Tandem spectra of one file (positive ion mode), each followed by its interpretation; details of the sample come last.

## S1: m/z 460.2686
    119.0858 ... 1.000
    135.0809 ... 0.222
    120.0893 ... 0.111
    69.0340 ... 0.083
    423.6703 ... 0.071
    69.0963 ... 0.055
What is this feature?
Ion formula probably C26H38NO6+. A better scan would help confirm this. It comes off at 452 s.
Peaks: m/z 135.0809 C9H11O+; m/z 119.0858 C9H11+; m/z 69.0340 C4H5O+

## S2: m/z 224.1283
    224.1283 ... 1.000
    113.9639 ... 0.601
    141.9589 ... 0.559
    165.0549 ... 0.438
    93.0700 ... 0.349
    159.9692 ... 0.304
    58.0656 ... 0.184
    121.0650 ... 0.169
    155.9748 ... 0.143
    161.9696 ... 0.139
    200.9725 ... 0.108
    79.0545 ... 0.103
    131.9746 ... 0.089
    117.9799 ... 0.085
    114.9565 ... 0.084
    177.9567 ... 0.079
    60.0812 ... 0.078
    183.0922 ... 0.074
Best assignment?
Ion formula probably C12H18NO3+. It comes off at 405 s.

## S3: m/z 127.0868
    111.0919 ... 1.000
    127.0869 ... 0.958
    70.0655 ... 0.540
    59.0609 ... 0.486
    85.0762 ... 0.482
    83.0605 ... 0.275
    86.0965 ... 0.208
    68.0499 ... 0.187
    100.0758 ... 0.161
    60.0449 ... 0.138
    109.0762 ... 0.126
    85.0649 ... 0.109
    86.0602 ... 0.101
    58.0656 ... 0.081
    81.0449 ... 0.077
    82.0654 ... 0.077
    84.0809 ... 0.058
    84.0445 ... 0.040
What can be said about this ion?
Composition C6H11N2O+; not identified further. It comes off at 495 s.
Peaks: m/z 127.0869 C6H11N2O+ (precursor); m/z 109.0762 C6H9N2+ (H2O lost); m/z 100.0758 C5H10NO+ (HCN lost); m/z 86.0602 C4H8NO+ (C2H3N lost); m/z 85.0762 C4H9N2+ (C2H2O lost); m/z 85.0649 C5H9O+ (CH2N2 lost); m/z 84.0809 C5H10N+ (HNCO lost); m/z 84.0445 C4H6NO+ (C2H5N lost); m/z 83.0605 C4H7N2+ (C2H4O lost); m/z 82.0654 C5H8N+ (CH3NO lost); m/z 81.0449 C4H5N2+ (C2H6O lost); m/z 70.0655 C4H8N+ (C2H3NO lost); m/z 68.0499 C4H6N+ (C2H5NO lost); m/z 60.0449 C2H6NO+ (C4H5N lost); m/z 59.0609 C2H7N2+ (C4H4O lost); m/z 58.0656 C3H8N+ (C3H3NO lost)

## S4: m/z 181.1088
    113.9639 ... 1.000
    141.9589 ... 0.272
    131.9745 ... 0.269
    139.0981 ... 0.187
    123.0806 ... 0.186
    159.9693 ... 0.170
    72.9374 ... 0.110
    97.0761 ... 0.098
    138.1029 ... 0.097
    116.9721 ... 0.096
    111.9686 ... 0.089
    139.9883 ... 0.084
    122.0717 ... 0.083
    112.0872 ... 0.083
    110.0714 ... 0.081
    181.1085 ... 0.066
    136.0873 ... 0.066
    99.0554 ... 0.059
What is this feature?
Composition C8H13N4O+; not identified further. This ion alone may not settle the call. Much of the strong signal is not assigned to this ion. It comes off at 437 s.

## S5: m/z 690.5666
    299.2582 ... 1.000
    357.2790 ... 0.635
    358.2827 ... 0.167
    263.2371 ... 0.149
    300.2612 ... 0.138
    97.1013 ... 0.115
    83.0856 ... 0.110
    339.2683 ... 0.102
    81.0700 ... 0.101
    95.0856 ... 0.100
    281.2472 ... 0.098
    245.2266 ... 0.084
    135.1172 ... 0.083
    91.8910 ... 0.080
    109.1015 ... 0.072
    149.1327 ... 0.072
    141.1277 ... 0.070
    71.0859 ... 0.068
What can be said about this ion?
C42H76NO6+; most likely C42H72O6 as [M+NH4]+. No structure assigned. It comes off at 485 s.
Peaks: m/z 357.2790 C24H37O2+; m/z 339.2683 C24H35O+; m/z 299.2582 C18H35O3+; m/z 281.2472 C18H33O2+; m/z 263.2371 C18H31O+; m/z 245.2266 C18H29+; m/z 149.1327 C11H17+; m/z 141.1277 C9H17O+; m/z 135.1172 C10H15+; m/z 109.1015 C8H13+; m/z 97.1013 C7H13+; m/z 95.0856 C7H11+; m/z 83.0856 C6H11+; m/z 81.0700 C6H9+; m/z 71.0859 C5H11+

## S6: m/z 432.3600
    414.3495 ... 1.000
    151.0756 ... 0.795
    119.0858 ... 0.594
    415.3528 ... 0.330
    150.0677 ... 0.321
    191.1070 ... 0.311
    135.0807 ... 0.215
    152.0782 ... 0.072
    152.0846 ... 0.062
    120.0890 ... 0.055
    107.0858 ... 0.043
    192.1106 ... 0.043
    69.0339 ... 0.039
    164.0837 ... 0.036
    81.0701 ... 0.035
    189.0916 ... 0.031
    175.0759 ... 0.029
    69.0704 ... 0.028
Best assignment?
Losses from the precursor: H2O to 414.3495. Candidate ion formulas, none certain: C26H46N3O2+ 0.57. The first would be C26H45N3O2 as [M+H]+. Assuming C26H46N3O2+: fragment formulas: 414.3495 C26H44N3O+, 191.1070 C12H15O2+, 151.0756 C9H11O2+, 135.0807 C9H11O+, 119.0858 C9H11+, 107.0858 C8H11+. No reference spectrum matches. It comes off at 429 s.

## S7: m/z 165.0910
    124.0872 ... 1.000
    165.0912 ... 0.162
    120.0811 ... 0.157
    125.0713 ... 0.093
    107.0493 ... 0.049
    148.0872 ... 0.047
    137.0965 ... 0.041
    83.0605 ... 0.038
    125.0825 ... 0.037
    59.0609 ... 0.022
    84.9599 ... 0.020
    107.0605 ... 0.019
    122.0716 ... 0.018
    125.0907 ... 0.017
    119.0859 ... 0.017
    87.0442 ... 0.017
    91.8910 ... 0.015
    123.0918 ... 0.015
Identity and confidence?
Low-mass fragments fit 125.0713 C6H9N2O+, 124.0872 C6H10N3+, 120.0811 C8H10N+. Commonly read as 120.0811 (phenylalanine immonium), though other structures fit. No confident formula. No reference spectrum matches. It comes off at 410 s.

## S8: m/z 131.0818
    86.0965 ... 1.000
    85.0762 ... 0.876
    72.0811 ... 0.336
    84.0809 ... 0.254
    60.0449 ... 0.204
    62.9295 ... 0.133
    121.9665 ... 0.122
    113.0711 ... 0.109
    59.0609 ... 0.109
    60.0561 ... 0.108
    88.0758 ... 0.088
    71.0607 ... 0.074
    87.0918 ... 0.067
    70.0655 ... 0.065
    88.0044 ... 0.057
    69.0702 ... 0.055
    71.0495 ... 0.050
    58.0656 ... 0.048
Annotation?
C5H11N2O2+; most likely C5H10N2O2 as [M+H]+. No structure assigned. It comes off at 435 s.
Peaks: m/z 113.0711 C5H9N2O+ (H2O lost); m/z 88.0758 C4H10NO+ (HNCO lost); m/z 87.0918 C4H11N2+ (CO2 lost); m/z 85.0762 C4H9N2+ (CH2O2 lost); m/z 72.0811 C4H10N+ (CHNO2 lost); m/z 71.0607 C3H7N2+ (C2H4O2 lost); m/z 71.0495 C4H7O+ (CH4N2O lost); m/z 70.0655 C4H8N+ (CH3NO2 lost); m/z 60.0449 C2H6NO+ (C3H5NO lost); m/z 59.0609 C2H7N2+ (C3H4O2 lost); m/z 58.0656 C3H8N+ (C2H3NO2 lost)

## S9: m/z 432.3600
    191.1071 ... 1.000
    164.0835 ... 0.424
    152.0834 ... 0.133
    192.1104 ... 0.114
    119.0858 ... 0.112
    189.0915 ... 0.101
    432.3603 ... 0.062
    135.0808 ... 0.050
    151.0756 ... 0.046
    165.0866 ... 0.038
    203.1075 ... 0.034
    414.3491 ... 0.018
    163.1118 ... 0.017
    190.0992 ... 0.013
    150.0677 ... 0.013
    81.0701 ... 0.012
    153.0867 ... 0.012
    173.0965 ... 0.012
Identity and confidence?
Low-mass fragments fit 135.0808 C9H11O+, 119.0858 C9H11+. Candidate ion formulas, none certain: C26H46N3O2+ 0.49. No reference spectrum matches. It comes off at 455 s.

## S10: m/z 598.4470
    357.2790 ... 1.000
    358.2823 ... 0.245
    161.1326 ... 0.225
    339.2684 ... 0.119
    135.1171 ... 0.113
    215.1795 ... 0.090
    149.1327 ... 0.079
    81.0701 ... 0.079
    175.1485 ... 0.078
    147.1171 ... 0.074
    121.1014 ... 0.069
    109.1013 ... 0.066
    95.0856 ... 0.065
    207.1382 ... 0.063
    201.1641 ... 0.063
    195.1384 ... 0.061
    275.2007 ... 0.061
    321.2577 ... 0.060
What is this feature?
C37H60NO5+; most likely C37H56O5 as [M+NH4]+. No structure assigned. It comes off at 437 s.
Peaks: m/z 357.2790 C24H37O2+; m/z 339.2684 C24H35O+; m/z 321.2577 C24H33+; m/z 275.2007 C18H27O2+; m/z 215.1795 C16H23+; m/z 207.1382 C13H19O2+; m/z 201.1641 C15H21+; m/z 195.1384 C12H19O2+; m/z 175.1485 C13H19+; m/z 161.1326 C12H17+; m/z 149.1327 C11H17+; m/z 147.1171 C11H15+; m/z 135.1171 C10H15+; m/z 121.1014 C9H13+; m/z 109.1013 C8H13+; m/z 95.0856 C7H11+; m/z 81.0701 C6H9+

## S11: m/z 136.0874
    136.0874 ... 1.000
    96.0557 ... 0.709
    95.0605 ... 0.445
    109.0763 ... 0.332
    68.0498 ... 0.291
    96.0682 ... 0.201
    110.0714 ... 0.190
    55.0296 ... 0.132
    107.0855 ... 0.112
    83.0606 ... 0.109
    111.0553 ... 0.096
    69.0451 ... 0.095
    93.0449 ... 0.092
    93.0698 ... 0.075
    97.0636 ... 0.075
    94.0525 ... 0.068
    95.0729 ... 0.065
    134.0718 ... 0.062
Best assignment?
Ion formula probably C7H10N3+. It comes off at 421 s.
Peaks: m/z 136.0874 C7H10N3+ (precursor); m/z 110.0714 C5H8N3+ (C2H2 lost); m/z 109.0763 C6H9N2+ (HCN lost); m/z 96.0557 C4H6N3+ (C3H4 lost); m/z 95.0605 C5H7N2+ (C2H3N lost); m/z 93.0449 C5H5N2+ (C2H5N lost); m/z 83.0606 C4H7N2+ (C3H3N lost); m/z 69.0451 C3H5N2+ (C4H5N lost); m/z 68.0498 C4H6N+ (C3H4N2 lost); m/z 55.0296 C2H3N2+ (C5H7N lost)

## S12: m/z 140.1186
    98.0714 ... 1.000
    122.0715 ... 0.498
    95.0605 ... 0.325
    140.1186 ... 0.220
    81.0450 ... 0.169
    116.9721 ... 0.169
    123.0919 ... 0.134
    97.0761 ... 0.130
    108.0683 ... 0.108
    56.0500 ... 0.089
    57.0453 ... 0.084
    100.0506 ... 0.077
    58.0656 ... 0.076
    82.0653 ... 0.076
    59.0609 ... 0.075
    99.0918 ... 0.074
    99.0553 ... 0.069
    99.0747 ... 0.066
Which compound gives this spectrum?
C7H14N3+; most likely C7H13N3 as [M+H]+. No structure assigned. It comes off at 487 s.
Peaks: m/z 140.1186 C7H14N3+ (precursor); m/z 123.0919 C7H11N2+ (NH3 lost); m/z 108.0683 C6H8N2+•; m/z 99.0918 C5H11N2+ (C2H3N lost); m/z 98.0714 C4H8N3+ (C3H6 lost); m/z 97.0761 C5H9N2+ (C2H5N lost); m/z 95.0605 C5H7N2+ (C2H7N lost); m/z 82.0653 C5H8N+ (C2H6N2 lost); m/z 81.0450 C4H5N2+ (C3H9N lost); m/z 59.0609 C2H7N2+ (C5H7N lost); m/z 58.0656 C3H8N+ (C4H6N2 lost); m/z 57.0453 C2H5N2+ (C5H9N lost); m/z 56.0500 C3H6N+ (C4H8N2 lost)

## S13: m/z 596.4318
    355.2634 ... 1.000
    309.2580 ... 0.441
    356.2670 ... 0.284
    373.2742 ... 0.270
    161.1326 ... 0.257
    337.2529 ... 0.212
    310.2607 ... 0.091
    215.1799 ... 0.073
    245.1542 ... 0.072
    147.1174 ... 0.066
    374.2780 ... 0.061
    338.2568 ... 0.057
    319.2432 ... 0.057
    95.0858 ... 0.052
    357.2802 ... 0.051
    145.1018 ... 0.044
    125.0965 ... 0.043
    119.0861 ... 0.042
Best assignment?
C37H58NO5+; most likely C37H54O5 as [M+NH4]+. No structure assigned. It comes off at 427 s.
Candidates for C37H54O5 [M+NH4]+, with the chance of each: 0.18 CC(C)Cc1ccc(C(C)C(=O)OC2CCC3(C)C(CCC4C3CC(=O)C3(C)C(C(C)CCC(=O)O)CCC43)C2)cc1 (in silico); 0.82 not listed
Peaks: m/z 373.2742 C24H37O3+; m/z 357.2802 C24H37O2+; m/z 355.2634 C24H35O2+; m/z 337.2529 C24H33O+; m/z 319.2432 C24H31+; m/z 309.2580 C23H33+; m/z 245.1542 C16H21O2+; m/z 215.1799 C16H23+; m/z 161.1326 C12H17+; m/z 147.1174 C11H15+; m/z 145.1018 C11H13+; m/z 125.0965 C8H13O+; m/z 119.0861 C9H11+; m/z 95.0858 C7H11+

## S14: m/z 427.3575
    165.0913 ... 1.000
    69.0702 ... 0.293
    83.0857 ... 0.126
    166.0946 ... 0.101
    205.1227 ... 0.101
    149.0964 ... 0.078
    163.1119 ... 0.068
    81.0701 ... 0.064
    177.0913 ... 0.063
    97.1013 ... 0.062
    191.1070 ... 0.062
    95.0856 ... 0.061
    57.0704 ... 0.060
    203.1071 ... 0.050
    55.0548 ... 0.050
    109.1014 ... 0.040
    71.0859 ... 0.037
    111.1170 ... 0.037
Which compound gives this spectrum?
C29H47O2+; most likely C29H46O2 as [M+H]+. No structure assigned. Class: Prenol lipids. It comes off at 409 s.
Candidates for C29H46O2 [M+H]+, with the chance of each: 0.49 CC(C)=CCCC(C)=CCCC(C)CCCC1(C)CCc2c(C)c(O)c(C)c(C)c2O1; 0.51 not listed
Peaks: m/z 205.1227 C13H17O2+; m/z 203.1071 C13H15O2+; m/z 191.1070 C12H15O2+; m/z 177.0913 C11H13O2+; m/z 165.0913 C10H13O2+; m/z 163.1119 C11H15O+; m/z 149.0964 C10H13O+; m/z 109.1014 C8H13+; m/z 97.1013 C7H13+; m/z 95.0856 C7H11+; m/z 83.0857 C6H11+; m/z 81.0701 C6H9+; m/z 69.0702 C5H9+; m/z 57.0704 C4H9+; m/z 55.0548 C4H7+

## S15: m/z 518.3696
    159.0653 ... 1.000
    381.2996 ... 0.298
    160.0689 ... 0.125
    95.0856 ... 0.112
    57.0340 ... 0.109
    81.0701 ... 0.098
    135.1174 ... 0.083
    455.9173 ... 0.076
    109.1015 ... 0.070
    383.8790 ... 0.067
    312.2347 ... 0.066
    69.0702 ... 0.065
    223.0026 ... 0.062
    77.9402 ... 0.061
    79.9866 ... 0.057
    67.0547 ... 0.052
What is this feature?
C27H52NO8+; most likely C27H48O8 as [M+NH4]+. No structure assigned. It comes off at 429 s.
Candidates for C27H48O8 [M+NH4]+, with the chance of each: 0.28 2,3-diacetyloxypropyl 12-acetyloxyoctadecanoate, CCCCCCC(CCCCCCCCCCC(=O)OCC(COC(C)=O)OC(C)=O)OC(C)=O; 0.09 1,3-diacetyloxypropan-2-yl 10-acetyloxyoctadecanoate, CCCCCCCCC(CCCCCCCCC(=O)OC(COC(C)=O)COC(C)=O)OC(C)=O; 0.09 CCCCCCCC(CCCCCCCCCC(=O)OCC(COC(C)=O)OC(C)=O)OC(C)=O; 0.08 2,3-diacetyloxypropyl 10-acetyloxyoctadecanoate, CCCCCCCCC(CCCCCCCCC(=O)OCC(COC(C)=O)OC(C)=O)OC(C)=O; 0.06 2,3-diacetyloxypropyl 9-acetyloxyoctadecanoate, CCCCCCCCCC(CCCCCCCC(=O)OCC(COC(C)=O)OC(C)=O)OC(C)=O; 0.40 not listed
Peaks: m/z 381.2996 C23H41O4+; m/z 159.0653 C7H11O4+; m/z 135.1174 C10H15+; m/z 109.1015 C8H13+; m/z 95.0856 C7H11+; m/z 81.0701 C6H9+; m/z 69.0702 C5H9+; m/z 67.0547 C5H7+; m/z 57.0340 C3H5O+

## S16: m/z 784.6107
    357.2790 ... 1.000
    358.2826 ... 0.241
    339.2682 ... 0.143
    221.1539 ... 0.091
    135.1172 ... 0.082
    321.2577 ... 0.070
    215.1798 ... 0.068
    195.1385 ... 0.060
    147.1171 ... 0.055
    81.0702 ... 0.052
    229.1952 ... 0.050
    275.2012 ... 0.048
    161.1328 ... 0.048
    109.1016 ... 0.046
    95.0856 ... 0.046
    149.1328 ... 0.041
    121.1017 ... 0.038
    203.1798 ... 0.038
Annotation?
Ion formula probably C48H82NO7+. It comes off at 449 s.
Candidates for C48H78O7 [M+NH4]+, with the chance of each: 0.15 CC(CCC(=O)O)C1CCC2C3C(O)CC4CC(OC(=O)CCC(C)C5CCC6C7CCC8CC(O)CCC8(C)C7CC(O)C56C)CCC4(C)C3CCC12C; 0.12 CC(CCC(=O)OC1CCC2(C)C(C1)CC(O)C1C2CCC2(C)C(C(C)CCC(=O)O)CCC12)C1CCC2C3C(O)CC4CC(O)CCC4(C)C3CCC12C; 0.03 CC(CCC(=O)OC(=O)CCC(C)C1CCC2C3C(O)CC4CC(O)CCC4(C)C3CCC12C)C1CCC2C3C(O)CC4CC(O)CCC4(C)C3CCC12C; 0.70 not listed
Peaks: m/z 357.2790 C24H37O2+; m/z 339.2682 C24H35O+; m/z 321.2577 C24H33+; m/z 275.2012 C18H27O2+; m/z 229.1952 C17H25+; m/z 221.1539 C14H21O2+; m/z 215.1798 C16H23+; m/z 195.1385 C12H19O2+; m/z 161.1328 C12H17+; m/z 149.1328 C11H17+; m/z 147.1171 C11H15+; m/z 135.1172 C10H15+; m/z 109.1016 C8H13+; m/z 95.0856 C7H11+; m/z 81.0702 C6H9+

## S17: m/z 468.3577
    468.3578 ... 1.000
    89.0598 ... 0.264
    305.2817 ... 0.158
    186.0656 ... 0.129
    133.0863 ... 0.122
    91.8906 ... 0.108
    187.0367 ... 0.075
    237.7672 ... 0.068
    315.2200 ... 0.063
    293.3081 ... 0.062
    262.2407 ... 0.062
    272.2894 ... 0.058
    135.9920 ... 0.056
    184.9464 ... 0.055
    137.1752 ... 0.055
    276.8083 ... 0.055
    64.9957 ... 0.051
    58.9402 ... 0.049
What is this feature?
Low-mass fragments fit 133.0863 C6H13O3+, 89.0598 C4H9O2+. Commonly read as 133.0863 (polyethylene glycol unit), 89.0598 (polyethylene glycol unit), though other structures fit. No confident formula. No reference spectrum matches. It comes off at 442 s.

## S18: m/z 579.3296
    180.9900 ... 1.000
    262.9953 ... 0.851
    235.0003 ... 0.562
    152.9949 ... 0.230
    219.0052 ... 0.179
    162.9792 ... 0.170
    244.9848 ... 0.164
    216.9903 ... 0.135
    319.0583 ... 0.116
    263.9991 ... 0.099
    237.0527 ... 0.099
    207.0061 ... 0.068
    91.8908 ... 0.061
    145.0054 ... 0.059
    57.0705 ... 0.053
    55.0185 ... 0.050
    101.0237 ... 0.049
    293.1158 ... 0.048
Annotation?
C28H52O10P+; most likely C28H51O10P as [M+H]+. No structure assigned. It comes off at 404 s.
Candidates for C28H51O10P [M+H]+, with the chance of each: 0.18 CCCCOC(=O)CC(C(=O)OCCCC)P(=O)(OCCCC)C(CC(=O)OCCCC)C(=O)OCCCC (in silico); 0.82 not listed
Peaks: m/z 293.1158 C12H22O6P+; m/z 262.9953 C8H8O8P+; m/z 244.9848 C8H6O7P+; m/z 237.0527 C8H14O6P+; m/z 235.0003 C7H8O7P+; m/z 219.0052 C7H8O6P+; m/z 216.9903 C7H6O6P+; m/z 207.0061 C6H8O6P+; m/z 180.9900 C4H6O6P+; m/z 162.9792 C4H4O5P+; m/z 152.9949 C3H6O5P+; m/z 145.0054 C5H6O3P+; m/z 101.0237 C4H5O3+; m/z 57.0705 C4H9+; m/z 55.0185 C3H3O+

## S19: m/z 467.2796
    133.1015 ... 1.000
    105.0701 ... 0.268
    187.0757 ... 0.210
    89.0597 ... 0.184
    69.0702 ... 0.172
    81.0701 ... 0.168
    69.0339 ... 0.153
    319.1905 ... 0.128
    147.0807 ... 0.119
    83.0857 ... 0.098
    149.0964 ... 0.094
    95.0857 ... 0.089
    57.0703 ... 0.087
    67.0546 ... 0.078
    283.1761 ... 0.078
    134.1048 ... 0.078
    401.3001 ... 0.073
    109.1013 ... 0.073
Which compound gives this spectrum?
C29H39O5+; most likely C29H38O5 as [M+H]+. No structure assigned. It comes off at 418 s.
Candidates for C29H40O6 [M+H-H2O]+, with the chance of each: 0.11 CCCc1ccc(C2OC(C(O)CO)C3OC(c4ccc(CCC)cc4)OC(CCC)C3O2)cc1; 0.89 not listed
Peaks: m/z 319.1905 C19H27O4+; m/z 187.0757 C12H11O2+; m/z 149.0964 C10H13O+; m/z 147.0807 C10H11O+; m/z 133.1015 C10H13+; m/z 109.1013 C8H13+; m/z 105.0701 C8H9+; m/z 95.0857 C7H11+; m/z 83.0857 C6H11+; m/z 81.0701 C6H9+; m/z 69.0702 C5H9+; m/z 69.0339 C4H5O+; m/z 67.0546 C5H7+; m/z 57.0703 C4H9+

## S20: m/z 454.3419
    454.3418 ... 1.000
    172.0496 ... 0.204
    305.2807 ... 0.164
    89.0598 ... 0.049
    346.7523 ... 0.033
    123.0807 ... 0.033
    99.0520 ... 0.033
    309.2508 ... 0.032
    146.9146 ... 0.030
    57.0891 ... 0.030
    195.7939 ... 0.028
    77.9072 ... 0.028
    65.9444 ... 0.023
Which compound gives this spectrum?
Low-mass fragments fit 123.0807 C8H11O+, 89.0598 C4H9O2+. Commonly read as 89.0598 (polyethylene glycol unit), though other structures fit. No confident formula. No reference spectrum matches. It comes off at 429 s.

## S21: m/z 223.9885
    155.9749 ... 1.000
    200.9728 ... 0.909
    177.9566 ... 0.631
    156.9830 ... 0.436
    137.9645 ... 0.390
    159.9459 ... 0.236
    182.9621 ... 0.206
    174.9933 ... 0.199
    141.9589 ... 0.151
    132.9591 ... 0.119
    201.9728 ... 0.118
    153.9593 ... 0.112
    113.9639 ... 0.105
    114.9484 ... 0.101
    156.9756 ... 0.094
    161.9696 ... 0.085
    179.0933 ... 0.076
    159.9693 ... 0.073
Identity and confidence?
Reads as inorganic or metal-containing ion. It comes off at 493 s.

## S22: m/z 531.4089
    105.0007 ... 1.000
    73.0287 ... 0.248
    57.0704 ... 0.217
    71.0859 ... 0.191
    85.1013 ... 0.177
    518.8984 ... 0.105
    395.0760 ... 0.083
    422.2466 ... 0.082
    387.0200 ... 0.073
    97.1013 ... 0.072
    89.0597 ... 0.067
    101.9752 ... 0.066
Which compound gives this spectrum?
[M+H]+ of C30H58O5S; probably CCCCCCCCCCCCOC(=O)CCSCCC(=O)OCCCCCCC(O)CCCCC or a near isomer. Class: Carboxylic acids and derivatives. It comes off at 489 s.
Candidates for C30H58O5S [M+H]+, with the chance of each: 0.30 Didodecyl 3,3'-sulphinylbispropionate, CCCCCCCCCCCCOC(=O)CC[S+]([O-])CCC(=O)OCCCCCCCCCCCC; 0.05 CCCCCCCCCCCCOC(=O)CCSCCC(=O)OCCCCCCC(O)CCCCC; 0.04 CCCCCCCCCCCCOC(=O)CCSCC(O)C(=O)OCCCCCCCCCCCC; 0.03 CC(C)CCCCCCCCCOC(=O)CC[S+]([O-])CCC(=O)OCCCCCCCCCC(C)C (in silico); 0.03 CCCCCCCCCCCCOC(=O)CCSCCC(=O)OCCCCCCCCCCCCO (in silico); 0.55 not listed
Peaks: m/z 105.0007 C3H5O2S+; m/z 97.1013 C7H13+; m/z 85.1013 C6H13+; m/z 73.0287 C3H5O2+; m/z 71.0859 C5H11+; m/z 57.0704 C4H9+

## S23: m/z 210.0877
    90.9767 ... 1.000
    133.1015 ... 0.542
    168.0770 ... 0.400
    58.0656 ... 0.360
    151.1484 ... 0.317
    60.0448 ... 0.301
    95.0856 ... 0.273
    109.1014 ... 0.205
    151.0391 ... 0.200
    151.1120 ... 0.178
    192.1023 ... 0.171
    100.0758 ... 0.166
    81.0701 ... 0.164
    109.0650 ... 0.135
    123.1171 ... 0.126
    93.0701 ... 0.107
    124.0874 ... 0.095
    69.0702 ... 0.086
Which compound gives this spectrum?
Composition C9H12N3O3+; not identified further. A better scan would help confirm this. It comes off at 494 s.

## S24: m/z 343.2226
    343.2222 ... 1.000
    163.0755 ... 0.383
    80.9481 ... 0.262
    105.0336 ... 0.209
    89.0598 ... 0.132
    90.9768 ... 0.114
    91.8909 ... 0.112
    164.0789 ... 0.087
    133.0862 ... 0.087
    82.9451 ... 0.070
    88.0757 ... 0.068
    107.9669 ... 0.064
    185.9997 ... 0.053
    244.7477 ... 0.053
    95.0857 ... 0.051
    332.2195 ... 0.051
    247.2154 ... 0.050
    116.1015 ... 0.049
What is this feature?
Low-mass fragments fit 133.0862 C6H13O3+, 95.0857 C7H11+, 89.0598 C4H9O2+, 88.0757 C4H10NO+. Commonly read as 133.0862 (polyethylene glycol unit), 89.0598 (polyethylene glycol unit), though other structures fit. No confident formula. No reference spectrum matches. It comes off at 418 s.

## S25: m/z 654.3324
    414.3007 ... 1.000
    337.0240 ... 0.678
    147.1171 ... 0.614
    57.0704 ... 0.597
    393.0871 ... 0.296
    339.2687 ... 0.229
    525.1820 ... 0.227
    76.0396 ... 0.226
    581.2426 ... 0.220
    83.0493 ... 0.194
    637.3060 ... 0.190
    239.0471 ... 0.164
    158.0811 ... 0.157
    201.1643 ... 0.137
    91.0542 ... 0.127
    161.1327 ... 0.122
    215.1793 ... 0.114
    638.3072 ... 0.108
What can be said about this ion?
Ion formula probably C33H54NO8P2+. It comes off at 405 s.
Peaks: m/z 637.3060 C33H51O8P2+ (NH3 lost); m/z 581.2426 C29H43O8P2+ (C4H11N lost); m/z 525.1820 C25H35O8P2+; m/z 414.3007 C26H40NO3+; m/z 393.0871 C15H23O8P2+; m/z 339.2687 C24H35O+; m/z 337.0240 C11H15O8P2+; m/z 239.0471 C11H12O4P+; m/z 215.1793 C16H23+; m/z 201.1643 C15H21+; m/z 161.1327 C12H17+; m/z 158.0811 C7H12NO3+; m/z 147.1171 C11H15+; m/z 91.0542 C7H7+; m/z 83.0493 C5H7O+; m/z 57.0704 C4H9+

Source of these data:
Source: Homo sapiens
MS platform: Q Exactive
Study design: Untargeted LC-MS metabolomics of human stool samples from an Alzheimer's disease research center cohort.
Sample: material: stool
Study: U19 Stanford ADRC Samples
Keywords: metabolomics, stool samples
